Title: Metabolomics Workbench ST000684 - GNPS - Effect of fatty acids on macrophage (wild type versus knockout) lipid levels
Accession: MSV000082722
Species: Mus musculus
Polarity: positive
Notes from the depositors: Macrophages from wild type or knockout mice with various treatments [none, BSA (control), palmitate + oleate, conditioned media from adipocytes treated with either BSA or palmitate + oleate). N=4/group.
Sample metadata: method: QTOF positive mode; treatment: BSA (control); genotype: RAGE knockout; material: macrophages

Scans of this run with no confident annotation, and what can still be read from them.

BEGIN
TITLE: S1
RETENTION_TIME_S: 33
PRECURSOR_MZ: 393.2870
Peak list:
376.259/1.00 C21H34N3O3+ (loss of NH3)
377.822/0.19
302.185/0.17
293.186/0.15 C16H25N2O3+ (loss of C5H12N2)
377.092/0.14
377.988/0.14
292.201/0.12 C16H26N3O2+ (loss of C5H11NO)
377.379/0.11
393.285/0.11 C21H37N4O3+ (precursor)
377.679/0.09
209.127/0.09 C11H17N2O2+ (loss of C10H20N2O)
275.175/0.08 C16H23N2O2+ (loss of C5H14N2O)
358.249/0.07 C21H32N3O2+ (loss of H2O + NH3)
375.067/0.05
END
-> Tentative composition C21H37N4O3+. (p = 0.76)

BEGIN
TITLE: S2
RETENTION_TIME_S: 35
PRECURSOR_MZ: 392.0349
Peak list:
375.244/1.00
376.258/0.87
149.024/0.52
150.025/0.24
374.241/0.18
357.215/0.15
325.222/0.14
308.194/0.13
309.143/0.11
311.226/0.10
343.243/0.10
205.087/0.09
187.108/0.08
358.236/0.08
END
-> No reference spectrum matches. No confident formula.

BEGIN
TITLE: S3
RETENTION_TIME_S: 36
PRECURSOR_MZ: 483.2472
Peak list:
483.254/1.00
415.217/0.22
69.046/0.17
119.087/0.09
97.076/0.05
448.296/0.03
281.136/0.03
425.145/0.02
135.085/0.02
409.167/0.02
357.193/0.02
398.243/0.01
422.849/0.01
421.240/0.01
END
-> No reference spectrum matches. No confident formula. Low-mass fragments fit 119.087 C9H11+, 97.076 C5H9N2+.

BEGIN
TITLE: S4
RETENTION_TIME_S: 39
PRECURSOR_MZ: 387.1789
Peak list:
387.181/1.00 C22H27O6+ (precursor)
105.069/0.63 C8H9+
121.064/0.12
331.129/0.10
267.120/0.05
175.013/0.03
93.070/0.03 C7H9+
119.049/0.02
147.063/0.02
281.100/0.02
129.054/0.02
369.164/0.02
77.038/0.02
327.230/0.02
END
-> Tentatively Cc1ccc(C2OC3COC(c4ccc(C)cc4)OC3C(C(O)CO)O2)cc1 (C22H26O6, [M+H]+). (p = 0.50).
Possible structures for C22H26O6 [M+H]+ (probability): Cc1ccc(C2OC3COC(c4ccc(C)cc4)OC3C(C(O)CO)O2)cc1 (50%) | Cc1ccc(C2OCC(C(O)C(O)C3COC(c4ccc(C)cc4)O3)O2)cc1 (5%) | none of these (45%)

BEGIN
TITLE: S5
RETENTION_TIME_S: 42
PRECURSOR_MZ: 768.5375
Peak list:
376.259/1.00 C21H34N3O3+
393.287/0.88 C21H37N4O3+
768.541/0.27 C42H70N7O6+ (precursor)
751.514/0.20 C42H67N6O6+ (loss of NH3)
END
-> Ion C42H70N7O6+, likely [2M+NH4]+ of C21H33N3O3; structure open. Another ion of the same compound would help confirm this. (p = 0.70)

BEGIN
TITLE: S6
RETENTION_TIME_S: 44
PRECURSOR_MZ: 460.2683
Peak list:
460.270/1.00 C26H38NO6+ (precursor)
415.211/0.58 C24H31O6+ (loss of C2H7N)
119.086/0.28 C9H11+
135.081/0.08 C9H11O+
281.138/0.06 C15H21O5+ (loss of C11H17NO)
443.218/0.01
392.252/0.01
295.118/0.01
147.064/0.01
END
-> Tentative composition C26H38NO6+. (p = 0.59)

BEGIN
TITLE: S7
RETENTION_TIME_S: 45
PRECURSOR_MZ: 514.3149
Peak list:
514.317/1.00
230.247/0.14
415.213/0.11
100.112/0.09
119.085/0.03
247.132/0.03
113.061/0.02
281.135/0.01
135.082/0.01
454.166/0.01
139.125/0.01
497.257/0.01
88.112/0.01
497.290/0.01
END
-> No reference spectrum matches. No confident formula. Low-mass fragments fit 119.085 C9H11+, 100.112 C6H14N+, 88.112 C5H14N+.

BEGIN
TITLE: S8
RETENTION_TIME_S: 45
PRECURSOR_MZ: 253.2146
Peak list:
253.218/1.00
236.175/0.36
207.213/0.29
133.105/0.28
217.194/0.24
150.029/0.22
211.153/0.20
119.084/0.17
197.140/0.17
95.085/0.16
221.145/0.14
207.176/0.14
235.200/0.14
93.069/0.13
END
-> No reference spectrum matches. No confident formula. Neutral losses: 2 H2O to 217.194. Low-mass fragments fit 95.085 C7H11+.

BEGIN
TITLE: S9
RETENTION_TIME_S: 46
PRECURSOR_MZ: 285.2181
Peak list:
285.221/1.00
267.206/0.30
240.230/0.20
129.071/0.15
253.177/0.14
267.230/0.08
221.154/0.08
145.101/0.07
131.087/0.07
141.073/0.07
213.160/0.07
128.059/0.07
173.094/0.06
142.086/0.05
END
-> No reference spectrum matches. No confident formula. Neutral losses: H2O to 267.206.

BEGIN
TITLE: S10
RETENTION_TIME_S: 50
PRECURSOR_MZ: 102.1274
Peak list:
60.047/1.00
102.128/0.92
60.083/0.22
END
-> Tentative composition C6H16N+.

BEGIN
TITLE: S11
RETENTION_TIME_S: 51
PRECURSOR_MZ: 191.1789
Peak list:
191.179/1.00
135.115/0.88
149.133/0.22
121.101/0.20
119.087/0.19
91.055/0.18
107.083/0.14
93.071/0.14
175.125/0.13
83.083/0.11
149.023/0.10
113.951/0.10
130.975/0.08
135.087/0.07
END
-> Ion formula C14H23+; adduct and structure open. This scan alone may not settle the call.

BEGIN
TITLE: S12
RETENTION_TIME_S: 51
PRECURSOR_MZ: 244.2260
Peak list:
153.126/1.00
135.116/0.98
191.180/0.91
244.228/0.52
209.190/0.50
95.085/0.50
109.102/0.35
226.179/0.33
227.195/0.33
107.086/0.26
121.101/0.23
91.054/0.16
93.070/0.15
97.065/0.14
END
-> Ion formula C14H30NO2+; adduct and structure open.

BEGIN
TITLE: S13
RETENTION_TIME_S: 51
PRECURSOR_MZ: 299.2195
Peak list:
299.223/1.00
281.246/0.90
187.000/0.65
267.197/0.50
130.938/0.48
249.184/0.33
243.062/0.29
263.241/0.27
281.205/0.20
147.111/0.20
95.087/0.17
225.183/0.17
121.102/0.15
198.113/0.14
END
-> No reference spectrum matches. No confident formula. Neutral losses: HCl to 263.241.

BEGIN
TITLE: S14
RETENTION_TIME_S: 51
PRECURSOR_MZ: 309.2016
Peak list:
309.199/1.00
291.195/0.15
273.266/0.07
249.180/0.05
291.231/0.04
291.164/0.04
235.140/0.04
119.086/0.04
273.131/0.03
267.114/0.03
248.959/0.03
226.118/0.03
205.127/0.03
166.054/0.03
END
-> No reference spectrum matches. No confident formula. Neutral losses: C2H4O2 to 249.180. Low-mass fragments fit 119.086 C9H11+.

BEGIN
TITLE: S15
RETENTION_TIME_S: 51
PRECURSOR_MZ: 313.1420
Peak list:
149.023/1.00 C8H5O3+ (loss of C11H16O)
91.055/0.89 C7H7+
313.145/0.53 C19H21O4+ (precursor)
205.085/0.36 C12H13O3+ (loss of C7H8O)
295.226/0.06
239.067/0.04
263.200/0.04
296.201/0.04
281.217/0.04
65.041/0.03
253.187/0.03
59.065/0.03
249.181/0.03
271.939/0.02
END
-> Likely Benzyl butyl phthalate, CCCCOC(=O)c1ccccc1C(=O)OCc1ccccc1 or a close isomer (C19H20O4, [M+H]+). (p = 0.80).
Possible structures for C19H20O4 [M+H]+ (probability): Benzyl butyl phthalate, CCCCOC(=O)c1ccccc1C(=O)OCc1ccccc1 (44%) | none of these (56%)

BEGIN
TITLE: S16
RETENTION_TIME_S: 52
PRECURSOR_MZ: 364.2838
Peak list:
329.248/1.00 C22H33O2+ (loss of H2O + NH3)
131.085/0.12 C10H11+
117.069/0.10 C9H9+
145.101/0.10 C11H13+
263.202/0.10 C17H27O2+ (loss of C5H11NO)
173.133/0.08 C13H17+ (loss of C9H21NO3)
91.055/0.08
135.117/0.08 C10H15+
183.118/0.08 C14H15+ (loss of C8H23NO3)
159.117/0.07 C12H15+
169.100/0.07 C13H13+ (loss of C9H25NO3)
133.101/0.07 C10H13+
119.086/0.07 C9H11+
147.116/0.06 C11H15+
END
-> Tentative composition C22H38NO3+. This scan alone may not settle the call. (p = 0.83)

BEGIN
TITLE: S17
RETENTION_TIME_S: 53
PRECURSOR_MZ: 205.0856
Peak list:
149.022/1.00 C8H5O3+ (loss of C4H8)
121.028/0.09 C7H5O2+ (loss of C5H8O)
145.009/0.04
65.040/0.03
149.162/0.03
124.082/0.02
103.003/0.02
END
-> Tentatively Monobutyl phthalate, CCCCOC(=O)c1ccccc1C(=O)O (C12H14O4, [M+H-H2O]+). This scan alone may not settle the call. (p = 0.63).
Possible structures for C12H14O4 [M+H-H2O]+ (probability): Monobutyl phthalate, CCCCOC(=O)c1ccccc1C(=O)O (63%) | none of these (37%)

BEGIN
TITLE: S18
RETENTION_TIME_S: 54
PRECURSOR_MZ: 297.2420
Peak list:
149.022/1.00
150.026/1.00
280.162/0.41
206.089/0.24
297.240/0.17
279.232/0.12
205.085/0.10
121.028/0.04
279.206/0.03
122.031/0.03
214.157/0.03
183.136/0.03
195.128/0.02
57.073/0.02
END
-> Tentative composition C18H33O3+. The call may need more than this one scan. Some main peaks are unassigned, so the spectrum may be mixed.

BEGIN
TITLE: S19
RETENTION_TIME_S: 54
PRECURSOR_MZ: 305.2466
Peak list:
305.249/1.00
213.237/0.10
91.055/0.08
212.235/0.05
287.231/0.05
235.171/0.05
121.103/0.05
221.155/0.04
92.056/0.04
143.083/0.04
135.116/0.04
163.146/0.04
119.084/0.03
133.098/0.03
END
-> Ion formula C20H33O2+; adduct and structure open.

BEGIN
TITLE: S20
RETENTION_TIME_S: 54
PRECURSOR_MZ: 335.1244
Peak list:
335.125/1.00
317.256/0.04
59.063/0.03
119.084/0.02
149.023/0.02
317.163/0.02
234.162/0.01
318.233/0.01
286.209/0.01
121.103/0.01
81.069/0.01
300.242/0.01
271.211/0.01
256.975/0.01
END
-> Ion formula C19H20NaO4+; adduct and structure open. Another ion of the same compound would help confirm this.

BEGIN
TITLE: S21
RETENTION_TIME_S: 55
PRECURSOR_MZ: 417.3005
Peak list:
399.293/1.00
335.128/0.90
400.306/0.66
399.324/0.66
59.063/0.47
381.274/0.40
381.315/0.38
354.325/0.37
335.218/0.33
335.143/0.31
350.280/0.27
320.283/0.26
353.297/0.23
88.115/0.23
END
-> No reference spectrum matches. No confident formula.

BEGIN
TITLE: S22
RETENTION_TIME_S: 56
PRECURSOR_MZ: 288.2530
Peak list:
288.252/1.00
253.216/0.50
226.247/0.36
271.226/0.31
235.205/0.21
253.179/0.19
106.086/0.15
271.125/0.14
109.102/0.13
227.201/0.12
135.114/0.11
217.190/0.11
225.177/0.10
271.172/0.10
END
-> Ion formula C16H34NO3+; adduct and structure open.

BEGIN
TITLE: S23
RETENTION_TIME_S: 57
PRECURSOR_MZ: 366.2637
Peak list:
88.112/1.00 C5H14N+
331.263/0.38
366.263/0.31 C21H36NO4+ (precursor)
313.258/0.05
279.096/0.03
349.289/0.03
133.105/0.02
91.056/0.02
131.084/0.02
219.143/0.02
END
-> Tentative composition C21H36NO4+. This scan alone may not settle the call. (p = 0.83)

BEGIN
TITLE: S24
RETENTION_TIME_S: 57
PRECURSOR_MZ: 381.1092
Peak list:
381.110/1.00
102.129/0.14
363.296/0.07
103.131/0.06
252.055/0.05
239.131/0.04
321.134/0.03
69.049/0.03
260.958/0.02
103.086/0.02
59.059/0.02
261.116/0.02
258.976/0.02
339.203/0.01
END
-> Tentative composition C20H22KO5+. Another ion of the same compound would help confirm this.

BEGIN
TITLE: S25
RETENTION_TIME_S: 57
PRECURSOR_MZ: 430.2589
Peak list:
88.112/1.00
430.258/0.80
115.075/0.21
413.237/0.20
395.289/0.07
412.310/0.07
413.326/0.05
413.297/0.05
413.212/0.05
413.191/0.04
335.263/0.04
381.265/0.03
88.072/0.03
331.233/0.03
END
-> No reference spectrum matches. Formula candidates: C25H36NO5+ (43% of fragment height). Low-mass fragments fit 88.112 C5H14N+.

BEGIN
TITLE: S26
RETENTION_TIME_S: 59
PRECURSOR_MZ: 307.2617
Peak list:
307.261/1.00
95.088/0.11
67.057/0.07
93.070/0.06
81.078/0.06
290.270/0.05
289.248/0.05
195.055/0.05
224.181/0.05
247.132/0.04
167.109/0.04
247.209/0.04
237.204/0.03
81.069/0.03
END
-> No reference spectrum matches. No confident formula. Low-mass fragments fit 93.070 C7H9+.

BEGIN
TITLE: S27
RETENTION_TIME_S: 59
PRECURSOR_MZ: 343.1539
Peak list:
163.074/1.00 C10H11O2+ (loss of C10H12O3)
105.034/0.22 C7H5O+
343.154/0.11 C20H23O5+ (precursor)
302.143/0.08
327.076/0.02
77.039/0.02
END
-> Tentatively Di(propylene glycol) dibenzoate, CC(COCC(C)OC(=O)c1ccccc1)OC(=O)c1ccccc1 (C20H22O5, [M+H]+). Class: Benzene and substituted derivatives. (p = 0.69).
Possible structures for C20H22O5 [M+H]+ (probability): Di(propylene glycol) dibenzoate, CC(COCC(C)OC(=O)c1ccccc1)OC(=O)c1ccccc1 (69%) | 2-(2-benzoyloxypropoxy)propyl benzoate, CC(COC(=O)c1ccccc1)OCC(C)OC(=O)c1ccccc1 (9%) | 3-(3-benzoyloxypropoxy)propyl benzoate, O=C(OCCCOCCCOC(=O)c1ccccc1)c1ccccc1 (8%) | 2-(1-benzoyloxypropan-2-yloxy)propyl benzoate, CC(COC(=O)c1ccccc1)OC(C)COC(=O)c1ccccc1 (8%) | none of these (6%)

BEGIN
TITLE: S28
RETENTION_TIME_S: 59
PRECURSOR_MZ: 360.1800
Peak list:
163.075/1.00 C10H11O2+ (loss of C10H15NO3)
343.155/0.22 C20H23O5+ (loss of NH3)
105.033/0.19 C7H5O+
360.179/0.08 C20H26NO5+ (precursor)
END
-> Tentatively Di(propylene glycol) dibenzoate, CC(COCC(C)OC(=O)c1ccccc1)OC(=O)c1ccccc1 or a related isomer (C20H22O5, [M+NH4]+). (p = 0.58).
Possible structures for C20H22O5 [M+NH4]+ (probability): Di(propylene glycol) dibenzoate, CC(COCC(C)OC(=O)c1ccccc1)OC(=O)c1ccccc1 (35%) | 3-(3-benzoyloxypropoxy)propyl benzoate, O=C(OCCCOCCCOC(=O)c1ccccc1)c1ccccc1 (8%) | 2-(2-benzoyloxypropoxy)propyl benzoate, CC(COC(=O)c1ccccc1)OCC(C)OC(=O)c1ccccc1 (4%) | 2-(1-benzoyloxypropan-2-yloxy)propyl benzoate, CC(COC(=O)c1ccccc1)OC(C)COC(=O)c1ccccc1 (3%) | none of these (50%)

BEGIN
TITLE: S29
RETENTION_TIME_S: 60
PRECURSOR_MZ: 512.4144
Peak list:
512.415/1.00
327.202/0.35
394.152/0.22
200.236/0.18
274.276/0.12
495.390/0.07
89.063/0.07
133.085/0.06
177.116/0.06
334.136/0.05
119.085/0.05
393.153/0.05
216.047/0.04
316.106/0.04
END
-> Tentative composition C26H58NO8+.
